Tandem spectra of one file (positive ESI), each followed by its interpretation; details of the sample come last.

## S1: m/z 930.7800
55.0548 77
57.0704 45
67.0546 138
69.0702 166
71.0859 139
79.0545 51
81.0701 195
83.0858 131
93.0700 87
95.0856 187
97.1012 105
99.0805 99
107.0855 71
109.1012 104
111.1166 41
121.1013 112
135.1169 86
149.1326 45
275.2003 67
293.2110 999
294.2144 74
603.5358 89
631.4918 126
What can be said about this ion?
Best ion formula, uncertain: C57H104NO8+. Retention 3.2 min.

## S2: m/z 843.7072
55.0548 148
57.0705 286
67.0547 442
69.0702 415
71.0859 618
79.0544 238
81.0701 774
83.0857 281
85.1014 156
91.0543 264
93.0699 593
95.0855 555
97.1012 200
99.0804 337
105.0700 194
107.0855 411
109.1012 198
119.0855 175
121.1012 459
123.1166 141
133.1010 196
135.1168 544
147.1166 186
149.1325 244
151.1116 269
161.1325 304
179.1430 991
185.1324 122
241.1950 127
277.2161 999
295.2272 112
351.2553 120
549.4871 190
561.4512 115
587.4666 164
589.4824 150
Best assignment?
Best ion formula, uncertain: C53H95O7+. This ion alone may not settle the call. (p = 0.72). Retention 3.2 min.

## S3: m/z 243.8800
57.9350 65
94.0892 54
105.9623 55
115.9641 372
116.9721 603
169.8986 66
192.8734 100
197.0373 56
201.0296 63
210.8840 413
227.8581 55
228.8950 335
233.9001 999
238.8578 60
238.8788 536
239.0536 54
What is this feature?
Likely inorganic or metal-containing ion. (p = 0.80). Retention 4.1 min.

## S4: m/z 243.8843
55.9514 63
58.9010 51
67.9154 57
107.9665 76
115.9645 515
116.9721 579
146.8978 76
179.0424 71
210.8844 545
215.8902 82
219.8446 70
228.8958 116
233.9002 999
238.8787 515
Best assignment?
Likely inorganic or metal-containing ion. (p = 0.80). Retention 4.6 min.

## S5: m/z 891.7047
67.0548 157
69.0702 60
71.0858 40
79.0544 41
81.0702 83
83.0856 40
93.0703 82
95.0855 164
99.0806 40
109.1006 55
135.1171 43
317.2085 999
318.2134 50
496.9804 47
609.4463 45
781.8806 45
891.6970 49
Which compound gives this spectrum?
Fragment formulas: 317.2085 C18H30NaO3+, 95.0855 C7H11+, 67.0548 C5H7+. Best ion formula, uncertain: C55H96NaO7+. Retention 4.1 min.

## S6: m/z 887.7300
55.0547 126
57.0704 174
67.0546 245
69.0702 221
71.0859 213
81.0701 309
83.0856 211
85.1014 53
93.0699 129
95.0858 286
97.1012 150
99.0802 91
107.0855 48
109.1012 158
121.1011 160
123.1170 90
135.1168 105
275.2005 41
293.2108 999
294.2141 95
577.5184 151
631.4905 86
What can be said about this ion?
Best ion formula, uncertain: C55H99O8+. This ion alone may not settle the call. (p = 0.87). Retention 3.2 min.

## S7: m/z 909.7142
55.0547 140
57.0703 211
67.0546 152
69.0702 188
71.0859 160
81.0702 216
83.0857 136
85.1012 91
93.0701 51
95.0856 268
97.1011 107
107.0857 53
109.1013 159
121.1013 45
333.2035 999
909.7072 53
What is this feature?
Peaks explained: 333.2035 C18H30NaO4+, 95.0856 C7H11+, 81.0702 C6H9+, 71.0859 C5H11+, 69.0702 C5H9+, 57.0703 C4H9+. Best ion formula, uncertain: C55H98NaO8+. Retention 4.1 min.

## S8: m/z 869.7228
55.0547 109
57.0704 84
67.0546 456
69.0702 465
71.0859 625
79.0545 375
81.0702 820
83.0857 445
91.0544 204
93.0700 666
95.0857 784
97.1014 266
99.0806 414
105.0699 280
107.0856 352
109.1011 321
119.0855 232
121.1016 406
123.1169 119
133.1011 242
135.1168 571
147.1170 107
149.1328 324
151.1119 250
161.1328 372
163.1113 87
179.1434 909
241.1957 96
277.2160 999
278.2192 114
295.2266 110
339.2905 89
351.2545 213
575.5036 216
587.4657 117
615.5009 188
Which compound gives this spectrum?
Best ion formula, uncertain: C55H97O7+. This ion alone may not settle the call. (p = 0.83). Retention 3.2 min.

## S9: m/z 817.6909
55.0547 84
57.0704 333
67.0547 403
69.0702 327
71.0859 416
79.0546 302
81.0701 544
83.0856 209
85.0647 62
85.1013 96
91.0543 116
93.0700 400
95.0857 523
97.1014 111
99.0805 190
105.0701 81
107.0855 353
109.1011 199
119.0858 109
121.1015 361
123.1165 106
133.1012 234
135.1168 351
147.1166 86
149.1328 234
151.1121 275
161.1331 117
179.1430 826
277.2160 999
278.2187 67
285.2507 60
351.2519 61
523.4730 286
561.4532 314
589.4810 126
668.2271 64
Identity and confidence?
Best ion formula, uncertain: C51H93O7+. This ion alone may not settle the call. (p = 0.79). Retention 3.2 min.

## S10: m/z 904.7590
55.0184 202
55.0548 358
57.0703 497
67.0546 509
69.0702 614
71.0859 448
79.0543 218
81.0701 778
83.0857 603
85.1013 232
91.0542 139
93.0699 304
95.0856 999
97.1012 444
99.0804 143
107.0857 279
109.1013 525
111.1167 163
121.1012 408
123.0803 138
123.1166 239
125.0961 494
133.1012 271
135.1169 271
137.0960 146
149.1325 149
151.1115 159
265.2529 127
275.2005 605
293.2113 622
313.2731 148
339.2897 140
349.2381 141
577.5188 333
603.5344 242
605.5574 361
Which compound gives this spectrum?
Fragment formulas: 293.2113 C18H29O3+, 95.0856 C7H11+, 81.0701 C6H9+. Ion C55H102NO8+, likely [M+NH4]+ of C55H98O8; structure open. Class: Glycerolipids. (p = 0.89). Retention 3.7 min.

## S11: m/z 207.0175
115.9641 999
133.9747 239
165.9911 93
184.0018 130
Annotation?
Likely inorganic or metal-containing ion. This scan alone may not settle the call. (p = 0.78). Retention 3.0 min.

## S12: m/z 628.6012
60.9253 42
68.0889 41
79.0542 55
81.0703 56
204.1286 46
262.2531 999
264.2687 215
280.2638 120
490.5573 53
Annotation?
Peaks explained: 280.2638 C18H34NO+, 264.2687 C18H34N+, 262.2531 C18H32N+, 81.0703 C6H9+, 79.0542 C6H7+. Tentatively the lipid Cer 42:3;O2 (C42H79NO3, [M+H-H2O]+). (p = 0.55). Retention 3.0 min.

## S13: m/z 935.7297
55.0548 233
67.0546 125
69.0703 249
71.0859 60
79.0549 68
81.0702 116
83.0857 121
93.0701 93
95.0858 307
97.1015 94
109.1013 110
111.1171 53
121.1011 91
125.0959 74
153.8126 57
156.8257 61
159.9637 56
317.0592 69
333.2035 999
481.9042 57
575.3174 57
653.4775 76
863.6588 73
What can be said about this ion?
Assigned ions: 333.2035 C18H30NaO4+, 95.0858 C7H11+, 83.0857 C6H11+, 69.0703 C5H9+, 67.0546 C5H7+, 55.0548 C4H7+. Ion C57H100NaO8+, likely [M+Na]+ of C57H100O8; structure open. (p = 0.94). Retention 4.1 min.

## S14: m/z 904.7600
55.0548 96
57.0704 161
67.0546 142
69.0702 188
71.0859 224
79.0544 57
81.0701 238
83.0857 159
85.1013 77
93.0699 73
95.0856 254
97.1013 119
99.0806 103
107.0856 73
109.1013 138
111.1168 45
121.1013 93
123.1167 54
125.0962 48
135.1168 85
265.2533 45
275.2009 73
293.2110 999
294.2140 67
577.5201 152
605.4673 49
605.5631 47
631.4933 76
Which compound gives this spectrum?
Fragments: 293.2110 C18H29O3+, 95.0856 C7H11+, 81.0701 C6H9+, 71.0859 C5H11+. Best ion formula, uncertain: C55H102NO8+. Retention 3.2 min.

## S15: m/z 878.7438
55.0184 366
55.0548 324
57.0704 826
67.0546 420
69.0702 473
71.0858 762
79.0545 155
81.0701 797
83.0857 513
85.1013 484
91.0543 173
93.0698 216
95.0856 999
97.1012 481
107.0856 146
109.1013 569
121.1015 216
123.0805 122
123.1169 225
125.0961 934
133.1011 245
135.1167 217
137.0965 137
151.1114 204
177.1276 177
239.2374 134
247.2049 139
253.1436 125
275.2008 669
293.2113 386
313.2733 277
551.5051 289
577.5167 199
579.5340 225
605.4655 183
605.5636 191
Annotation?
Not annotated. Retention 3.7 min.

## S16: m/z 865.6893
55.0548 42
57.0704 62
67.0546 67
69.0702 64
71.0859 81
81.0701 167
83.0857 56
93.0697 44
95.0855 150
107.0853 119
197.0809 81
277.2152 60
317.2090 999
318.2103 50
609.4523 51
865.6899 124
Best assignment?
Assigned ions: 317.2090 C18H30NaO3+, 81.0701 C6H9+. Best ion formula, uncertain: C53H94NaO7+. Retention 3.8 min.

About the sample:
Instrument: Q Exactive
Run type: blank
Data set: ABX 3D Mouse Plates 22-28
